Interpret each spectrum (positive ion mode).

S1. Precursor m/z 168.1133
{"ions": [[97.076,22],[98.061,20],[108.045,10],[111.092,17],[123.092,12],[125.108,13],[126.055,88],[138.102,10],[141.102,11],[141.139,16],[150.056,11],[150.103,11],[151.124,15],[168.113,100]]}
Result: Best ion formula, uncertain: C8H14N3O+. Retention 0.5 min.
Assigned peaks: 97.076 C5H9N2+ (C3H5NO lost); 98.061 C5H8NO+ (C3H6N2 lost); 108.045 C6H6NO+ (C2H8N2 lost); 111.092 C6H11N2+ (C2H3NO lost); 123.092 C7H11N2+ (CH3NO lost); 125.108 C7H13N2+ (HNCO lost); 138.102 C7H12N3+ (CH2O lost); 141.102 C7H13N2O+ (HCN lost); 150.103 C8H12N3+ (H2O lost); 168.113 C8H14N3O+ precursor

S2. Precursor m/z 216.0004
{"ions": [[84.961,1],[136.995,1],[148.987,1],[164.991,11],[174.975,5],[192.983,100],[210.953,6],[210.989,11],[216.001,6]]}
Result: Likely inorganic or metal-containing ion. Retention 0.7 min.

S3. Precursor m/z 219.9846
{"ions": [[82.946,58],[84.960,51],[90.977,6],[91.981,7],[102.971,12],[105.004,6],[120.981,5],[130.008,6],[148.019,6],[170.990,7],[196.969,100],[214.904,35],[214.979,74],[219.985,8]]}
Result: Likely inorganic or metal-containing ion. Retention 0.7 min.

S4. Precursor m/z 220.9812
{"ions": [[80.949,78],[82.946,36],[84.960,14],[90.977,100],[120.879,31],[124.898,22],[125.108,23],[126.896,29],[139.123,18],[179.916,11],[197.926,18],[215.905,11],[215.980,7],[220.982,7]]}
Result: Likely inorganic or metal-containing ion. Retention 0.7 min.

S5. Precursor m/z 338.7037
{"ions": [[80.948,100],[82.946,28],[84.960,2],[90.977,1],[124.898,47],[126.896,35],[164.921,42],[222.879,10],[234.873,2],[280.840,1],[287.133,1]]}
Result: Likely inorganic or metal-containing ion. Retention 0.8 min.

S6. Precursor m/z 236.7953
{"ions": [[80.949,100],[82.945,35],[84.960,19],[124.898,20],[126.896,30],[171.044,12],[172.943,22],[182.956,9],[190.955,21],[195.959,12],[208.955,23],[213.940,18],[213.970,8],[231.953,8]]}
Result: Likely inorganic or metal-containing ion. Retention 0.8 min.

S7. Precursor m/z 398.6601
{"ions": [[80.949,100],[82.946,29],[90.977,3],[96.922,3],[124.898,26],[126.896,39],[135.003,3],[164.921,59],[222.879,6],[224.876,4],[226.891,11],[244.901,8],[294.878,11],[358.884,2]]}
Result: Likely inorganic or metal-containing ion. Retention 0.8 min.

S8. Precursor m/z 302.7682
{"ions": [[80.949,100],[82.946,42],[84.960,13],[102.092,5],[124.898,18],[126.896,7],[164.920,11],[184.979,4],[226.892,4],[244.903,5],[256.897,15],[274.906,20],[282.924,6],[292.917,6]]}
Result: Likely inorganic or metal-containing ion. Retention 0.8 min.

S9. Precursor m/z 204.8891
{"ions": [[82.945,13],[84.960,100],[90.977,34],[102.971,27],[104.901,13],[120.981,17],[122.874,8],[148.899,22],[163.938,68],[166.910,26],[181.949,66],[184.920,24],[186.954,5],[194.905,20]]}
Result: Likely inorganic or metal-containing ion. Retention 0.8 min.

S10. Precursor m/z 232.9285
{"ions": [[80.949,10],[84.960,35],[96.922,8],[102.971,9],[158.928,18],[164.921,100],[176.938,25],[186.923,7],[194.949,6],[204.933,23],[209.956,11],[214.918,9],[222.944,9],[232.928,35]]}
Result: Likely inorganic or metal-containing ion. A better scan would help confirm this. Retention 0.8 min.

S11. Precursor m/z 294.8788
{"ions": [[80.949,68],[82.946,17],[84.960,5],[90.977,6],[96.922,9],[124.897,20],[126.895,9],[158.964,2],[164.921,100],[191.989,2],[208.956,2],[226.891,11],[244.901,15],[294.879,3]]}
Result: Likely inorganic or metal-containing ion. Retention 0.8 min.

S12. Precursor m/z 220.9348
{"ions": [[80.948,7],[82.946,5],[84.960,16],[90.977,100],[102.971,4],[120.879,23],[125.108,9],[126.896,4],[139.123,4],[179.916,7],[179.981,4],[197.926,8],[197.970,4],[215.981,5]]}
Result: Likely inorganic or metal-containing ion. Retention 0.8 min.

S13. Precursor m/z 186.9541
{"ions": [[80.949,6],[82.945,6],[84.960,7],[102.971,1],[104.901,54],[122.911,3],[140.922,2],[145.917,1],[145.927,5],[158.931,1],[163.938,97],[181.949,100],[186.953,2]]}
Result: Likely inorganic or metal-containing ion. Retention 0.8 min.

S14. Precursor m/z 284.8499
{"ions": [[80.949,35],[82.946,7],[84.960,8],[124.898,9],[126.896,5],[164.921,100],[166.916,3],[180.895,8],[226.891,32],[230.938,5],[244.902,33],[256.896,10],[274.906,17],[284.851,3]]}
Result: Likely inorganic or metal-containing ion. Retention 0.9 min.

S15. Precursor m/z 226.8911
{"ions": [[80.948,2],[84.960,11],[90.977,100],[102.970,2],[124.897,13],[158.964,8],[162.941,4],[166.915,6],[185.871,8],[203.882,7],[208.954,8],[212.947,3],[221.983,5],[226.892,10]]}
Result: Likely inorganic or metal-containing ion. Retention 0.9 min.

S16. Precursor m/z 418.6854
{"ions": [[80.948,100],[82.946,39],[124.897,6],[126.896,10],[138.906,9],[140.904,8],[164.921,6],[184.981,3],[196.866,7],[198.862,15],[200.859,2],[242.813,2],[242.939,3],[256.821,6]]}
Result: Likely inorganic or metal-containing ion. Retention 1.0 min.

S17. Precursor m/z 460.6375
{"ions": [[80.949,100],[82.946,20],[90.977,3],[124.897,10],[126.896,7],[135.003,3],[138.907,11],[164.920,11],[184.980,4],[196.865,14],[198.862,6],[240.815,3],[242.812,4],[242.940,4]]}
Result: Likely inorganic or metal-containing ion. Retention 1.0 min.

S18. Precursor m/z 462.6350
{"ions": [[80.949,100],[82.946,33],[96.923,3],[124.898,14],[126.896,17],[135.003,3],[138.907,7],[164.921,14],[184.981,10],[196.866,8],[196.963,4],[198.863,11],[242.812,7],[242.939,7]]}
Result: Likely inorganic or metal-containing ion. Retention 1.0 min.

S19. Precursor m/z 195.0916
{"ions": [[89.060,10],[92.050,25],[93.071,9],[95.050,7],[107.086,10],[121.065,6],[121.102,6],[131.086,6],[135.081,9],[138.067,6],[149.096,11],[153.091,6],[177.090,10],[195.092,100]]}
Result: Ion formula C13H11N2+; adduct and structure open. Retention 4.4 min.

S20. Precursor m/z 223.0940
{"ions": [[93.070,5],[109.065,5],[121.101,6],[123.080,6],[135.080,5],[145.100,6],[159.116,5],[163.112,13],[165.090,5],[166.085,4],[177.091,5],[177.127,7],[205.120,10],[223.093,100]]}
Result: Low-mass fragments fit 109.065 C7H9O+, 93.070 C7H9+. Retention 5.3 min.

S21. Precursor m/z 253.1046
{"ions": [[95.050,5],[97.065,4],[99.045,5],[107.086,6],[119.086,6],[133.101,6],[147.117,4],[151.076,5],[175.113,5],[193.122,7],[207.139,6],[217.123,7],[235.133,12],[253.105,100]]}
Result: Ion C11H18NaO5+, likely [M+Na]+ of C11H18O5; structure open. Retention 5.4 min.
Assigned peaks: 95.050 C6H7O+; 97.065 C6H9O+; 99.045 C5H7O2+; 107.086 C8H11+; 119.086 C9H11+; 133.101 C10H13+; 151.076 C9H11O2+; 253.105 C11H18NaO5+ precursor

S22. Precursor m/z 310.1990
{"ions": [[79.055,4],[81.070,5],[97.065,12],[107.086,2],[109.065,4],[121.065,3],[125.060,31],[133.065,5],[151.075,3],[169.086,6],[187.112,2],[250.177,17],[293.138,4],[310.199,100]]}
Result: Best ion formula, uncertain: C15H29NNaO4+. Another ion of the same compound would help confirm this. Retention 6.0 min.
Assigned peaks: 79.055 C6H7+; 81.070 C6H9+; 97.065 C6H9O+; 107.086 C8H11+; 109.065 C7H9O+; 121.065 C8H9O+; 125.060 C7H9O2+; 133.065 C9H9O+; 151.075 C9H11O2+; 169.086 C9H13O3+; 187.112 C13H15O+; 310.199 C15H29NNaO4+ precursor

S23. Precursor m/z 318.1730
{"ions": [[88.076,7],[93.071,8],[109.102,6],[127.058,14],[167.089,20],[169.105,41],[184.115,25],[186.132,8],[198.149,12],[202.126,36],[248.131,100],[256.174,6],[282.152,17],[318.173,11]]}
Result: Ion C15H28NO4S+, likely [M+H]+ of C15H27NO4S; structure open. Likely class: Carboxylic acids and derivatives. Retention 6.4 min.
Assigned peaks: 88.076 C4H10NO+; 93.071 C7H9+; 109.102 C8H13+; 127.058 C7H11S+; 167.089 C10H15S+; 169.105 C10H17S+; 184.115 C10H18NS+; 186.132 C10H20NS+; 198.149 C11H20NO2+; 202.126 C10H20NOS+; 248.131 C11H22NO3S+ (C4H6O lost); 256.174 C14H26NOS+ (CH2O3 lost); 318.173 C15H28NO4S+ precursor

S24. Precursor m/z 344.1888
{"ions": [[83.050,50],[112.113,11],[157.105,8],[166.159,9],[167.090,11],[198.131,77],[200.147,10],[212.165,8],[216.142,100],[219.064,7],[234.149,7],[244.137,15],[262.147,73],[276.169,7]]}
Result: Ion C17H30NO4S+, likely [M+H]+ of C17H29NO4S; structure open. Retention 6.8 min.
Assigned peaks: 83.050 C5H7O+; 112.113 C7H14N+; 157.105 C9H17S+; 166.159 C11H20N+; 167.090 C10H15S+; 198.131 C11H20NS+; 200.147 C11H22NS+; 212.165 C12H22NO2+; 216.142 C11H22NOS+; 234.149 C14H20NO2+; 244.137 C12H22NO2S+; 262.147 C12H24NO3S+ (C5H6O lost)

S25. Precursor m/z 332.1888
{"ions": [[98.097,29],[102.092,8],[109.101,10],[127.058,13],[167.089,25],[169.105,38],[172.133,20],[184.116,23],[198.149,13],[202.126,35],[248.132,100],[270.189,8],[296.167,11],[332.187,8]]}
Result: Ion C16H30NO4S+, likely [M+H]+ of C16H29NO4S; structure open. Retention 6.8 min.
Assigned peaks: 98.097 C6H12N+; 102.092 C5H12NO+; 109.101 C8H13+; 127.058 C7H11S+; 167.089 C10H15S+; 169.105 C10H17S+; 172.133 C9H18NO2+; 184.116 C10H18NS+; 198.149 C11H20NO2+; 202.126 C10H20NOS+; 248.132 C11H22NO3S+ (C5H8O lost); 332.187 C16H30NO4S+ precursor

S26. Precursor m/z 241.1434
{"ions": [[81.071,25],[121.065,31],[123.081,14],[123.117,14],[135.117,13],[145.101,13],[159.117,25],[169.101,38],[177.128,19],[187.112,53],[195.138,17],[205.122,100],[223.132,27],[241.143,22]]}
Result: Ion C13H21O4+, likely [M+H]+ of C13H20O4; structure open. Retention 6.8 min.
Assigned peaks: 81.071 C6H9+; 121.065 C8H9O+; 123.081 C8H11O+; 123.117 C9H15+; 135.117 C10H15+; 145.101 C11H13+ (C2H8O4 lost); 159.117 C12H15+ (CH6O4 lost); 169.101 C13H13+ (H8O4 lost); 177.128 C12H17O+ (CH2O2 + H2O lost); 187.112 C13H15O+ (3 H2O lost); 195.138 C12H19O2+ (CH2O2 lost); 205.122 C13H17O2+ (2 H2O lost); 241.143 C13H21O4+ precursor

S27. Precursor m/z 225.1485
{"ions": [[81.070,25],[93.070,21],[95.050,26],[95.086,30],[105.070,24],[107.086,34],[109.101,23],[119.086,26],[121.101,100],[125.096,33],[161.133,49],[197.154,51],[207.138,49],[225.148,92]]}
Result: Neutral losses: H2O to 207.138, CO to 197.154, CH2O2 + H2O to 161.133. Low-mass fragments fit 125.096 C8H13O+, 119.086 C9H11+, 109.101 C8H13+, 107.086 C8H11+, 105.070 C8H9+, 95.086 C7H11+, 95.050 C6H7O+, 93.070 C7H9+, 81.070 C6H9+. Retention 6.9 min.

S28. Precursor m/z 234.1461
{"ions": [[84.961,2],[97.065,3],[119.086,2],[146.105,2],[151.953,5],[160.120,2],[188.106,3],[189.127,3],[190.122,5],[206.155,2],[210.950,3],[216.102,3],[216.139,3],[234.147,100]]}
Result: Ion formula C12H21NNaO2+; adduct and structure open. Another ion of the same compound would help confirm this. Retention 6.9 min.

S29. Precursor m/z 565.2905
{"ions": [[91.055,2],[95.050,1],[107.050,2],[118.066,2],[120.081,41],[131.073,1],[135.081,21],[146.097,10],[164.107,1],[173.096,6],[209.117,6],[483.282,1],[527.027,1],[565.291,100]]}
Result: Low-mass fragments fit 173.096 C12H13O+, 146.097 C10H12N+, 135.081 C9H11O+, 120.081 C8H10N+, 107.050 C7H7O+. Possible markers: 120.081 (phenylalanine immonium). Retention 7.0 min.

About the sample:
Source given for the study: environmental samples
Acquired on: Q Exactive
Preparation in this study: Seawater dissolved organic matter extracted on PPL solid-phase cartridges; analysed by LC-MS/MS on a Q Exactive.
Run details: setting: coastal survey (MBHUI); extract: PPL solid phase extraction; material: seawater dissolved organic matter (PPL extract)
Dataset: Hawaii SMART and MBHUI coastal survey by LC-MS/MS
Keywords: DOM, Hawaii, Non-targeted LC-MS/MS
Accession: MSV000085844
